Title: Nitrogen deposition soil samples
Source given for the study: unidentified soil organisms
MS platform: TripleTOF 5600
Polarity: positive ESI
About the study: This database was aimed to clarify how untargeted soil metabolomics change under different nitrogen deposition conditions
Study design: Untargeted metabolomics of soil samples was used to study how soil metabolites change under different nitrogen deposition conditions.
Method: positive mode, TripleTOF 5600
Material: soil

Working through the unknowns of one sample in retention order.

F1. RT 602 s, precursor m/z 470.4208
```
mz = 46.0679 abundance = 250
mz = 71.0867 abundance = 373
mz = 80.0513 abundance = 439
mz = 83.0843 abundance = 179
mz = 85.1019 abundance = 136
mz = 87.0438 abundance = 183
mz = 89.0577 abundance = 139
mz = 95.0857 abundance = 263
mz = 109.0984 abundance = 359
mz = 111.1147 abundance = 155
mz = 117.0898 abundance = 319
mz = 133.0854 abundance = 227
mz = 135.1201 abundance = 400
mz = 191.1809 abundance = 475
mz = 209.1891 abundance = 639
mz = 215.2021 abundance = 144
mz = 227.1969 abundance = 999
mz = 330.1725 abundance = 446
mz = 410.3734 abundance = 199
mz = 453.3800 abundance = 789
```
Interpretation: Best ion formula, uncertain: C28H56NO4+.

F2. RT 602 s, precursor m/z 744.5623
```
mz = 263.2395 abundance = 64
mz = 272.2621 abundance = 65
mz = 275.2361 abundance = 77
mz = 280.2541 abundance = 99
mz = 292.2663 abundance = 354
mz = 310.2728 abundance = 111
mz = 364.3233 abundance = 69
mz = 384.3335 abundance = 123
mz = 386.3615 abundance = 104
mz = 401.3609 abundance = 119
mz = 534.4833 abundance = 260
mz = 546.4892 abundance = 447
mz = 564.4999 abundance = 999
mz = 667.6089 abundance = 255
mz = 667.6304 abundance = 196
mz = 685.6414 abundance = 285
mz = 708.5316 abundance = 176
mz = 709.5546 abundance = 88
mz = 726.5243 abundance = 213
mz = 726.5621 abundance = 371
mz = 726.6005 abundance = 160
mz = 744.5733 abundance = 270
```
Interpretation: Likely formula C41H77NO10 ([M+H]+, ion C41H78NO10+). Likely class: Sphingolipids.
Peak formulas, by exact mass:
726.5243 C41H74O10+•
564.4999 C35H66NO4+
546.4892 C35H64NO3+
534.4833 C38H62O+•
401.3609 C24H49O4+
386.3615 C23H48NO3+
364.3233 C23H42NO2+
310.2728 C19H36NO2+
275.2361 C19H31O+

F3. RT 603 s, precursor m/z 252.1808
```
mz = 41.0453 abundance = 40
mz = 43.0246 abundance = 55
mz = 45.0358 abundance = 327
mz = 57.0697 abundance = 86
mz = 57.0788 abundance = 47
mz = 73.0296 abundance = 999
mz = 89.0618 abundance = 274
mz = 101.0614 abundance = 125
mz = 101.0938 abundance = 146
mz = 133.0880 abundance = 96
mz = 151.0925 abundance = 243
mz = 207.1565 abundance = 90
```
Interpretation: Ion formula C11H26NO5+; adduct and structure open. This ion alone may not settle the call. Some main peaks are unassigned, so the spectrum may be mixed.

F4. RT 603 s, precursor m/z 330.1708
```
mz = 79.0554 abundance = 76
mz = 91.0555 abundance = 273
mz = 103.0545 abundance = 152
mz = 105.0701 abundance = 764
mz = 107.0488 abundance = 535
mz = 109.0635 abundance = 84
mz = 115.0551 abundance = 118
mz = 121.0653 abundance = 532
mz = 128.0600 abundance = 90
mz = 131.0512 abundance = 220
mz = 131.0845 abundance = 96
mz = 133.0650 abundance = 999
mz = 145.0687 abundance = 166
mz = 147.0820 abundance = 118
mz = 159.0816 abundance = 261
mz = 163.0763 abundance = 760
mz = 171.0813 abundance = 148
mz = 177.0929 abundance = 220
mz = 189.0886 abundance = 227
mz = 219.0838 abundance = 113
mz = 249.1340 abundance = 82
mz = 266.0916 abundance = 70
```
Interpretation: [M+NH4]+ of C19H20O4; a weak lead is c1cc(OCC2CO2)ccc1Cc1ccc(OCC2CO2)cc1 or something close to it. Likely class: Benzene and substituted derivatives.
Ranked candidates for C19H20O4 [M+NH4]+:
c1cc(OCC2CO2)ccc1Cc1ccc(OCC2CO2)cc1, p=0.30
c1ccc(OCC2CO2)c(Cc2ccccc2OCC2CO2)c1, p=0.12
c1ccc(OCC2CO2)c(Cc2ccc(OCC3CO3)cc2)c1, p=0.07
none of these, p=0.51
Peak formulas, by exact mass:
171.0813 C12H11O+
163.0763 C10H11O2+
159.0816 C11H11O+
133.0650 C9H9O+
131.0845 C10H11+
121.0653 C8H9O+
115.0551 C9H7+
109.0635 C7H9O+
107.0488 C7H7O+
105.0701 C8H9+
103.0545 C8H7+
91.0555 C7H7+
79.0554 C6H7+

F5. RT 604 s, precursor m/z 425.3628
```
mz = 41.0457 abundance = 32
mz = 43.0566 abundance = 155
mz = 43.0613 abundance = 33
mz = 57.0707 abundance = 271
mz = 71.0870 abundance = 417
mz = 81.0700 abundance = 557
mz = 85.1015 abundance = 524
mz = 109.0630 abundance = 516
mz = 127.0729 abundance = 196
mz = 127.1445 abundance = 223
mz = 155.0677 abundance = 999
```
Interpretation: Ion formula C26H49O4+; adduct and structure open. A better scan would help confirm this.

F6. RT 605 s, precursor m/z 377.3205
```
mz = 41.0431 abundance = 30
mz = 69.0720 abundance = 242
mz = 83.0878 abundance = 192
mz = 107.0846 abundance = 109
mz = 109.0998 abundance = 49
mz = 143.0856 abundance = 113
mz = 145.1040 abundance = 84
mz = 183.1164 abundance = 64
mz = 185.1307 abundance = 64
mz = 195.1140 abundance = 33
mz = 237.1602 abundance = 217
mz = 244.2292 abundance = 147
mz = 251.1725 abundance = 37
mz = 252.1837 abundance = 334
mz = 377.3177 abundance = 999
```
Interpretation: Ion formula C28H41+; adduct and structure open. A better scan would help confirm this.

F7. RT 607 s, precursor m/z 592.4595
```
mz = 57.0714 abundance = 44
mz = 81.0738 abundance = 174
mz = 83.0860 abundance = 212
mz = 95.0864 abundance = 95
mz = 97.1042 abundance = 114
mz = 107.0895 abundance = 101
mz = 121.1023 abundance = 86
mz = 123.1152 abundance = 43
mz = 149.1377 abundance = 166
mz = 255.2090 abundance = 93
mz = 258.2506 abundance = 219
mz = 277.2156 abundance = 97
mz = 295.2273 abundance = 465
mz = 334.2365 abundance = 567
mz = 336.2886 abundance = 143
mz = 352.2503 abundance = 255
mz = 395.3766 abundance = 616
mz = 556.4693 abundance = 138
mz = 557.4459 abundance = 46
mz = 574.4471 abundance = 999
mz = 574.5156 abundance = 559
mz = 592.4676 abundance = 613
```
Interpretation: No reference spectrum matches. Formula candidates: C35H62NO6+, score 0.88. The first would be C35H61NO6 as [M+H]+. Assuming C35H62NO6+: main product ions: 574.4471 C35H60NO5+, 352.2503 C20H34NO4+, 336.2886 C21H38NO2+, 334.2365 C20H32NO3+, 295.2273 C18H31O3+, 277.2156 C18H29O2+, 255.2090 C19H27+, 121.1023 C9H13+, 95.0864 C7H11+, 83.0860 C6H11+. Mass differences fit H2O to 574.4471.

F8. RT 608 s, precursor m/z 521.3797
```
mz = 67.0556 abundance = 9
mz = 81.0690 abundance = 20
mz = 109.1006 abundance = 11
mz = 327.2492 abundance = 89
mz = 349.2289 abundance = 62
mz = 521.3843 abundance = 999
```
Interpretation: Best ion formula, uncertain: C29H54NaO6+.
Peak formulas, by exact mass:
521.3843 C29H54NaO6+ (precursor)
327.2492 C17H36NaO4+
109.1006 C8H13+
81.0690 C6H9+

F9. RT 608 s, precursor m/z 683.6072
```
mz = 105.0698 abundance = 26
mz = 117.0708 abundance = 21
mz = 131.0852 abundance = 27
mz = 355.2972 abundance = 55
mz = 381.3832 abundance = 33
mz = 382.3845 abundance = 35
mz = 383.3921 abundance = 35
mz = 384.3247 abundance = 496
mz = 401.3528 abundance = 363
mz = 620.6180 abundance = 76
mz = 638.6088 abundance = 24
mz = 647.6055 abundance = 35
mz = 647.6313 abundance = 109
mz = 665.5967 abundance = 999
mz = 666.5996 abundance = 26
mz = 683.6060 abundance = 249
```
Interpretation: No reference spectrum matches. Formula: undetermined. Mass differences fit H2O to 665.5967, HCl to 647.6313.

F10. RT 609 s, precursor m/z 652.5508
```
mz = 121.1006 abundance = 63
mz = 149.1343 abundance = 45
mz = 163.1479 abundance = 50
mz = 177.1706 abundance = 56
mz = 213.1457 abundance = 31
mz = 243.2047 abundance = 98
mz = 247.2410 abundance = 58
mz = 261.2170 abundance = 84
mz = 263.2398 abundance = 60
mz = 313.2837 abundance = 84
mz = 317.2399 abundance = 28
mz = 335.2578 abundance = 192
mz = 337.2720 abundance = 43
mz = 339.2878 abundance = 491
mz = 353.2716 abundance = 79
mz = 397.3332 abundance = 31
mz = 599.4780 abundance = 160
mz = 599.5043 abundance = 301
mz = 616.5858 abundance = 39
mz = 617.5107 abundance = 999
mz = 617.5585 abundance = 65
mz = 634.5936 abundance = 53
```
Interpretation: Best ion formula, uncertain: C39H74NO6+.
Peak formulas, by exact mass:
617.5107 C39H69O5+ (loss of H2O + NH3)
599.5043 C39H67O4+ (loss of 2 H2O + NH3)
339.2878 C21H39O3+
337.2720 C21H37O3+
335.2578 C21H35O3+
247.2410 C18H31+
163.1479 C12H19+
121.1006 C9H13+

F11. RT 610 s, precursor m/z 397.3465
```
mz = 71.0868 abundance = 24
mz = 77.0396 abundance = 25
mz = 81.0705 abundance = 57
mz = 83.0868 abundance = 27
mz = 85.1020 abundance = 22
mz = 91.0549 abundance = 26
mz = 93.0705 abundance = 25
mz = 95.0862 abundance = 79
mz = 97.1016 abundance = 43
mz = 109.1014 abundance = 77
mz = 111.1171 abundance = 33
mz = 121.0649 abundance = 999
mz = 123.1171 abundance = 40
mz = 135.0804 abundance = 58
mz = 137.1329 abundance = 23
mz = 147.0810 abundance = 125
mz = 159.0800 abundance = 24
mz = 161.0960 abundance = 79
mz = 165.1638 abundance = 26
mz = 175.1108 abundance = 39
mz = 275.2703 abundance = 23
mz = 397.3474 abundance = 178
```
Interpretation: Likely formula C28H44O ([M+H]+, ion C28H45O+).
Ranked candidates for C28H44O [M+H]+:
CC(C)C(C)CCC(C)C1CCC2C3CCC4=CC(=O)C=CC4(C)C3CCC12C (in silico), p=0.10
CCC(CCC(C)C1CCC2C1CCC1C2CCC2=CC(=O)C=CC21C)C(C)C, p=0.06
none of these, p=0.84
Peak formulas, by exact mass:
397.3474 C28H45O+ (precursor)
161.0960 C11H13O+
147.0810 C10H11O+
135.0804 C9H11O+
123.1171 C9H15+
121.0649 C8H9O+
109.1014 C8H13+
97.1016 C7H13+
95.0862 C7H11+
81.0705 C6H9+

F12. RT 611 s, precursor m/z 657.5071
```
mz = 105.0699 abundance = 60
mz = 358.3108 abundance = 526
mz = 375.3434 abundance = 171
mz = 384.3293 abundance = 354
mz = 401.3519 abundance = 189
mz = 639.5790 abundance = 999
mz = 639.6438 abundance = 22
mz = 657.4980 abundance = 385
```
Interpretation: Ion formula C39H70NaO6+; adduct and structure open. This ion alone may not settle the call. Some main peaks are unassigned, so the spectrum may be mixed.

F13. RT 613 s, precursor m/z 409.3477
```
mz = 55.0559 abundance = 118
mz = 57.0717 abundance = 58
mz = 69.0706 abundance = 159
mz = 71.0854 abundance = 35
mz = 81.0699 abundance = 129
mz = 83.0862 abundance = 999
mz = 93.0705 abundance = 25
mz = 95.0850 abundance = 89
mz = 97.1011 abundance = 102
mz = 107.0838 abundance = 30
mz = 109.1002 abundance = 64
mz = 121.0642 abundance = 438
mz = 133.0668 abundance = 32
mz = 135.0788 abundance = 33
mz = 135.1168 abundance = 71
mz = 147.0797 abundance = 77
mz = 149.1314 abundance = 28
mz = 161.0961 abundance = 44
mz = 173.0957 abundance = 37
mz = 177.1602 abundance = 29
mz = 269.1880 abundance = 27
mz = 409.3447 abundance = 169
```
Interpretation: Tentatively CCC(C=CC(C)C1CCC2C3CCC4=CC(=O)C=CC4(C)C3CCC12C)C(C)C (C29H44O, [M+H]+). Likely class: Steroids and steroid derivatives.
Ranked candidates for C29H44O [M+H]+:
CCC(C=CC(C)C1CCC2C3CCC4=CC(=O)C=CC4(C)C3CCC12C)C(C)C, p=0.58
CCC(C=CC(C)C1CCC2C3CC(=O)C4=CC=CCC4(C)C3CCC12C)C(C)C, p=0.06
CCC(C=CC(C)C1CCC2C3CCC4=CC=CC(=O)C4(C)C3CCC12C)C(C)C, p=0.05
none of these, p=0.31
Peak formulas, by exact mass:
409.3447 C29H45O+ (precursor)
161.0961 C11H13O+
147.0797 C10H11O+
135.1168 C10H15+
121.0642 C8H9O+
109.1002 C8H13+
97.1011 C7H13+
95.0850 C7H11+
83.0862 C6H11+
81.0699 C6H9+
69.0706 C5H9+

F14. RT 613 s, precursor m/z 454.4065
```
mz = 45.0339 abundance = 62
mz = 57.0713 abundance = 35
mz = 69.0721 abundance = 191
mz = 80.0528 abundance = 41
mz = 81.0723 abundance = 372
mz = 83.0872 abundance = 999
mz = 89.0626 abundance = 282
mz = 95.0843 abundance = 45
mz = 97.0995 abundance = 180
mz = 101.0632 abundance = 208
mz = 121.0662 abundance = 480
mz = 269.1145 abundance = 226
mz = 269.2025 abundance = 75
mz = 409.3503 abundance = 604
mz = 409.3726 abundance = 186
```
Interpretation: Best ion formula, uncertain: C31H52NO+. A better scan would help confirm this. Some main peaks are unassigned, so the spectrum may be mixed.

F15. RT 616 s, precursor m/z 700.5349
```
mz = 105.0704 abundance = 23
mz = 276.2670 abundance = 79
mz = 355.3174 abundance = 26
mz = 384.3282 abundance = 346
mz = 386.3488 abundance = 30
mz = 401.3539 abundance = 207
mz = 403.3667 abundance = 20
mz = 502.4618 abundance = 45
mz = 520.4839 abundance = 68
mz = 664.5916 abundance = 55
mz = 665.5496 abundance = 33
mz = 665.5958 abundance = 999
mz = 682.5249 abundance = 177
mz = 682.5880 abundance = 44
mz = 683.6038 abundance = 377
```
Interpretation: Best ion formula, uncertain: C39H74NO9+. Some main peaks are unassigned, so the spectrum may be mixed.
